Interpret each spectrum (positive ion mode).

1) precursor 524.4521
57.071, 11 = C4H9+ | 74.097, 100 | 173.982, 6 | 298.709, 6
303.307, 9 | 303.342, 13
ID: The ion is C28H62NO7+. This scan alone may not settle the call. Elutes at 5.9 min.

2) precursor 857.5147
67.055, 11 = C5H7+ | 81.070, 10 = C6H9+ | 83.086, 6 = C6H11+ | 95.086, 13 = C7H11+
109.101, 5 = C8H13+ | 164.141, 4 | 203.053, 7 = C6H12NaO6+ | 213.103, 4
223.119, 7 = C9H19O6+ | 283.019, 100 = C6H13NaO9P+ | 303.345, 5 | 575.498, 11
ID: Likely the lipid PI 34:2 (C43H79O13P, [M+Na]+). This scan alone may not settle the call. Elutes at 6.0 min.

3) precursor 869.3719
77.913, 4 | 91.055, 52 = C7H7+ | 119.086, 100 = C9H11+ | 214.027, 4
223.052, 9 = C11H12O3P+ | 258.774, 4 | 263.083, 12 | 276.703, 4
303.308, 7 | 303.344, 9 | 395.236, 7 = C22H36O4P+ | 447.327, 4 = C31H43O2+
538.745, 4 | 633.214, 5
ID: Best ion formula, uncertain: C53H59O7P2+. Elutes at 6.8 min.

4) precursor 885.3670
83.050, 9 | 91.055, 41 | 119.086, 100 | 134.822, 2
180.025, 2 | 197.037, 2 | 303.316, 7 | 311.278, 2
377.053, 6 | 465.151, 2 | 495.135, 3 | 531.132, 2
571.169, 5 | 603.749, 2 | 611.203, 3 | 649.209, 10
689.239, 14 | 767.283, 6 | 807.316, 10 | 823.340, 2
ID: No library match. Formula: undetermined. By mass alone: 119.086 C9H11+, 91.055 C7H7+, 83.050 C5H7O+. Commonly read as 91.055 (benzyl or tropylium), though other structures fit. Elutes at 6.4 min.

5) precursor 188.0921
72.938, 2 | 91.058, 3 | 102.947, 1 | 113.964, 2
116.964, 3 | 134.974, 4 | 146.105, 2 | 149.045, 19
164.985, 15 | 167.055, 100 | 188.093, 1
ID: Reads as siloxane background ion. Elutes at 6.0 min.

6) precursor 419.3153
57.071, 50 = C4H9+ | 71.086, 100 = C5H11+ | 85.102, 47 = C6H13+ | 149.023, 82 = C8H5O3+
151.078, 5 | 303.316, 9 | 349.062, 6
ID: C26H43O4+; most likely C26H42O4 as [M+H]+. No structure assigned. Class: Benzene and substituted derivatives. Elutes at 6.0 min.
Possible structures for C26H42O4 [M+H]+ (probability): Diisononyl phthalate, CC(C)CCCCCCOC(=O)c1ccccc1C(=O)OCCCCCCC(C)C 0.30 | Bis(3,5,5-trimethylhexyl) phthalate, CC(CCOC(=O)c1ccccc1C(=O)OCCC(C)CC(C)(C)C)CC(C)(C)C 0.05 | bis(2,4-dimethylheptyl) benzene-1,2-dicarboxylate, CCCC(C)CC(C)COC(=O)c1ccccc1C(=O)OCC(C)CC(C)CCC 0.03 | not listed 0.62

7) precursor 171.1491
55.055, 10 = C4H7+ loss of C5H12N2O | 68.009, 2 | 69.071, 3 | 72.045, 85 = C3H6NO+ loss of C6H13N
80.935, 2 | 83.086, 23 = C6H11+ loss of C3H8N2O | 89.071, 100 = C3H9N2O+ loss of C6H10 | 100.112, 29 = C6H14N+ loss of C3H5NO
110.951, 2 | 128.143, 4 | 171.149, 80 = C9H19N2O+ (precursor)
ID: C9H19N2O+; most likely C9H18N2O as [M+H]+. No structure assigned. Elutes at 6.1 min.
Possible structures for C9H18N2O [M+H]+ (probability): 3-Cyclohexyl-1,1-dimethylurea, CN(C)C(=O)NC1CCCCC1 0.27 | not listed 0.73

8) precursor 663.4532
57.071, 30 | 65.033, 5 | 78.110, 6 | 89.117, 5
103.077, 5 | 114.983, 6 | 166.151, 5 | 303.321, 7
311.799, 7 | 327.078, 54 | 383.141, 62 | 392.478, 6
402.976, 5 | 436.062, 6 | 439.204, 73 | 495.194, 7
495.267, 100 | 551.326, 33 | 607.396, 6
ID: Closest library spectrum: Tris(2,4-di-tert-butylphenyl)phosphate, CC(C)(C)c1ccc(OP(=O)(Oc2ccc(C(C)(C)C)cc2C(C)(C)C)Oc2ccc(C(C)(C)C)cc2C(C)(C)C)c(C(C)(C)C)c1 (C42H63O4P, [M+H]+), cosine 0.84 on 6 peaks; too weak to name it. Formula candidates: C42H64O4P+ 0.37. By mass alone: 57.071 C4H9+. Elutes at 6.5 min.

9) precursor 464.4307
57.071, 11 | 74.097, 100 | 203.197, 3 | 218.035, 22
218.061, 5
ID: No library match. Formula: undetermined. By mass alone: 74.097 C4H12N+, 57.071 C4H9+. Elutes at 6.2 min.

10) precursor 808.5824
67.055, 7 = C5H7+ | 69.070, 7 = C5H9+ | 71.073, 5 | 79.055, 5 = C6H7+
81.070, 10 = C6H9+ | 83.086, 5 = C6H11+ | 86.097, 44 = C5H12N+ | 93.071, 4
95.086, 13 = C7H11+ | 97.101, 7 = C7H13+ | 109.102, 5 = C8H13+ | 135.117, 8 = C10H15+
146.982, 100 = C2H5NaO4P+ | 303.314, 11 | 303.353, 7 | 357.398, 4
603.532, 16 = C37H72NaO4+ | 625.515, 38 | 721.870, 5 | 749.501, 9
775.309, 4 | 808.576, 5 = C44H84NNaO8P+ (precursor)
ID: Best ion formula, uncertain: C44H84NNaO8P+. Class: Glycerophospholipids. Elutes at 6.3 min.

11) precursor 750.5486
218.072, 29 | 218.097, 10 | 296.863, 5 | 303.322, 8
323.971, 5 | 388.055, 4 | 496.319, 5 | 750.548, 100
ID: The ion is C41H77NNaO9+. This ion alone may not settle the call. Elutes at 6.7 min.

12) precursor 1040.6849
72.081, 14 = C4H10N+ | 84.045, 19 = C4H6NO+ | 86.097, 100 = C5H12N+ | 102.055, 40 = C4H8NO2+
185.164, 7 | 199.180, 20 = C11H23N2O+ | 201.123, 14 = C9H17N2O3+ | 219.868, 22
226.217, 19 = C14H28NO+ | 227.175, 33 | 229.117, 11 = C8H15N5O3+• | 268.967, 6
303.330, 8 | 328.186, 12 | 328.246, 14 = C14H30N7O2+ | 342.226, 15 = C14H28N7O3+
356.243, 50 | 441.269, 20 | 455.307, 12 | 469.328, 33
582.414, 7 | 893.930, 7
ID: [M+H]+ of C52H93N7O14; a weak lead is CCCCCCCCCCCC(O)CC(=O)NC(CCC(=O)O)C(=O)NC(CC(C)C)C(=O)NC(CC(C)C)C(=O)NC(C(=O)NC(CC(=O)O)C(=O)NC(CC(C)C)C(=O)NC(CC(C)C)C(=O)O)C(C)C or something close to it. Class: Carboxylic acids and derivatives. Elutes at 6.0 min.
Possible structures for C52H93N7O14 [M+H]+ (probability): CC(C)CCCCCCCCC(O)CC(=O)NC(CCC(=O)O)C(=O)NC(CC(C)C)C(=O)NC(CC(C)C)C(=O)NC(C(=O)NC(CC(=O)O)C(=O)NC(CC(C)C)C(=O)NC(CC(C)C)C(=O)O)C(C)C 0.14 | Gageostatin A, CCC(C)CCCCCCCC(O)CC(=O)NC(CCC(=O)O)C(=O)NC(CC(C)C)C(=O)NC(CC(C)C)C(=O)NC(C(=O)NC(CC(=O)O)C(=O)NC(CC(C)C)C(=O)NC(CC(C)C)C(=O)O)C(C)C 0.08 | CCCCCCCCCCCC(O)CC(=O)NC(CCC(=O)O)C(=O)NC(CC(C)C)C(=O)NC(CC(C)C)C(=O)NC(C(=O)NC(CC(=O)O)C(=O)NC(CC(C)C)C(=O)NC(CC(C)C)C(=O)O)C(C)C 0.07 | not listed 0.71

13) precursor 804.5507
67.055, 14 = C5H7+ | 81.070, 15 = C6H9+ | 86.097, 43 = C5H12N+ | 93.070, 8 = C7H9+
95.086, 14 = C7H11+ | 146.982, 100 = C2H5NaO4P+ | 223.081, 12 | 599.500, 16
621.486, 49 | 745.477, 13 = C41H71NaO8P+ loss of C3H9N
ID: C44H80NNaO8P+; most likely C44H80NO8P as [M+Na]+. No structure assigned. Class: Glycerophospholipids. Elutes at 7.0 min.

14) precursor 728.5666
56.050, 10 = C3H6N+ | 57.071, 6 = C4H9+ | 60.045, 8 = C2H6NO+ | 69.071, 18 = C5H9+
81.071, 6 = C6H9+ | 83.086, 8 = C6H11+ | 93.070, 7 = C7H9+ | 96.081, 13 = C6H10N+
108.081, 10 = C7H10N+ | 259.243, 10 = C19H31+ | 276.269, 100 = C19H34N+ | 303.312, 14
303.347, 12
ID: Likely the lipid HexCer 35:2;O3 (C41H77NO9, [M+H]+). Elutes at 6.7 min.

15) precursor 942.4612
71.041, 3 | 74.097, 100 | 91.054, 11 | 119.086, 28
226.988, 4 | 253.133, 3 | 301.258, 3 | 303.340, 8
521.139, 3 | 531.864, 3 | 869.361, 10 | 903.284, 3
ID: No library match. Formula: undetermined. By mass alone: 119.086 C9H11+, 91.054 C7H7+, 74.097 C4H12N+. Elutes at 6.8 min.

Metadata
Listed for the study as a whole: Botrytis cinerea, Bacillus subtilis
Mass spectrometer: Q Exactive HF
Study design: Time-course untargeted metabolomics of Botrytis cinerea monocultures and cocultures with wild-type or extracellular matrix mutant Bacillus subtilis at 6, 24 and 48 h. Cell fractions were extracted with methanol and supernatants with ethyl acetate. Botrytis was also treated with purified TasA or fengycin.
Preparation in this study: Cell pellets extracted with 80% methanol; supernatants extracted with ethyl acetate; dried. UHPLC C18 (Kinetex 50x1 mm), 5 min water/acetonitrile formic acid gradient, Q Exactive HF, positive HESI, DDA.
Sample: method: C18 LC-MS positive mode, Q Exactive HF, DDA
Project: Botrytis-Bacillus - Interaction
Accession: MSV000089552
